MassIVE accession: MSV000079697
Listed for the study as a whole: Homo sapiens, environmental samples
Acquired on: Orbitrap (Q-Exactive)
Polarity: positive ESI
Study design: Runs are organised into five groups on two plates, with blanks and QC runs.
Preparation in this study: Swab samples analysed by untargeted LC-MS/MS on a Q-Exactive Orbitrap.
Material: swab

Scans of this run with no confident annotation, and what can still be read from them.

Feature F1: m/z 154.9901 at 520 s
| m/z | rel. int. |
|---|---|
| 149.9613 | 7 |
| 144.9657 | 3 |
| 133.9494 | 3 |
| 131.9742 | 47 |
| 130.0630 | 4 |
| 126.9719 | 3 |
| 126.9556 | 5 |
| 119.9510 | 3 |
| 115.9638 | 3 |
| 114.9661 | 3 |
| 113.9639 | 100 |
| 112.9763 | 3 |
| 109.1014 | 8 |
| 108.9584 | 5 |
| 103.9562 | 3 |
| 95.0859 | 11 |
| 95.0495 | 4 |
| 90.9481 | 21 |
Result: Probably not a sample metabolite as such: iron adduct ion, FeC4H7N2O+. Confidence 0.92.

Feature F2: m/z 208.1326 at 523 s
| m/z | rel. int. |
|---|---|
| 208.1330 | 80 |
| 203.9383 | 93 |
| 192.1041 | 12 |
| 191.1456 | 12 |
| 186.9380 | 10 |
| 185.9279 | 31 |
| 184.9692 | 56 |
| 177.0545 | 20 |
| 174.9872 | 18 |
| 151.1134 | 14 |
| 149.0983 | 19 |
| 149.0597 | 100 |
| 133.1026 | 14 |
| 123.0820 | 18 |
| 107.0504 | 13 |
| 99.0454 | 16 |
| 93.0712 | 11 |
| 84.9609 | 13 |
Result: Ion formula probably C12H18NO2+. Some main peaks are unassigned, so the spectrum may be mixed.

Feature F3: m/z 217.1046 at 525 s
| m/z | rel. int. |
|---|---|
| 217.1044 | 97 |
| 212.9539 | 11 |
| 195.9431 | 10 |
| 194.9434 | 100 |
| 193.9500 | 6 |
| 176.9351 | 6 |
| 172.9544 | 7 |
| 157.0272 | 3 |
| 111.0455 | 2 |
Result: Likely inorganic or metal-containing ion. Confidence 0.80.

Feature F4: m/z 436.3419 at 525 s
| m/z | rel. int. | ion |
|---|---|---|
| 299.1401 | 3 |  |
| 208.0883 | 3 |  |
| 167.0360 | 18 |  |
| 150.0284 | 14 |  |
| 149.0232 | 100 | C8H5O3+ |
Result: Ion C26H46NO4+, likely [M+NH4]+ of C26H42O4; structure open. Confidence 0.84.
Structure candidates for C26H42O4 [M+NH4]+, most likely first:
  Dinonyl phthalate, CCCCCCCCCOC(=O)c1ccccc1C(=O)OCCCCCCCCC (10%)
  dinonan-2-yl benzene-1,3-dicarboxylate, CCCCCCCC(C)OC(=O)c1cccc(C(=O)OC(C)CCCCCCC)c1 (3%)
  Di(2,6-dimethyl-4-heptyl) phthalate, CC(C)CC(CC(C)C)OC(=O)c1ccccc1C(=O)OC(CC(C)C)CC(C)C (3%)
  something else (84%)

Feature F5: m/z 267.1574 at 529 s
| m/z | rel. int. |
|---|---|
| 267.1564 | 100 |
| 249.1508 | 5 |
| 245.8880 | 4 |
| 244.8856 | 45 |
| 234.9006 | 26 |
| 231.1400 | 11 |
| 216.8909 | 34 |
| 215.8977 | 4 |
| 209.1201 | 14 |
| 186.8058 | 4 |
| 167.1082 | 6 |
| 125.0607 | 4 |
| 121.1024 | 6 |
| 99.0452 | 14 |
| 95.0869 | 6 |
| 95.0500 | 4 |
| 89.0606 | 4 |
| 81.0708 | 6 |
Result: Low-mass fragments fit 89.0606 C4H9O2+. No confident formula. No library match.

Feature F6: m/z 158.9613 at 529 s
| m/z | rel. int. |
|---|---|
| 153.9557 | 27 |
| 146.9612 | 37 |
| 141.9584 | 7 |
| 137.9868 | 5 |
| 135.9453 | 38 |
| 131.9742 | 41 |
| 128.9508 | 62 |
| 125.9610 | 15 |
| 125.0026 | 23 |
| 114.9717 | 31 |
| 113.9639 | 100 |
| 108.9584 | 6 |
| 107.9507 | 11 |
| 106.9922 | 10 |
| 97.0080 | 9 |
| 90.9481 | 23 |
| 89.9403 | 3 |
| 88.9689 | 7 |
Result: Likely inorganic or metal-containing ion. Confidence 0.80.

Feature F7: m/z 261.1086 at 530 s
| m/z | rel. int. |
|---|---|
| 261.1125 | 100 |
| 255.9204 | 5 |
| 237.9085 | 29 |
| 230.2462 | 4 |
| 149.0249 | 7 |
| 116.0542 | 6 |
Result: Likely inorganic or metal-containing ion. A better scan would help confirm this. Confidence 0.77.

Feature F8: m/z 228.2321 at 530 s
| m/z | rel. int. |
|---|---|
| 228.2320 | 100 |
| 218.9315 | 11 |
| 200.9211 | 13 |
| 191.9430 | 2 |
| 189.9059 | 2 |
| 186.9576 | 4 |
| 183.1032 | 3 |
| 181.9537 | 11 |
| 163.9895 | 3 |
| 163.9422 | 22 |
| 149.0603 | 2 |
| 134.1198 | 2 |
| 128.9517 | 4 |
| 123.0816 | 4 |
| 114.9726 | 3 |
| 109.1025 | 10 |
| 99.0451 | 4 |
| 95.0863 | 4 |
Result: Likely inorganic or metal-containing ion. Confidence 0.80.
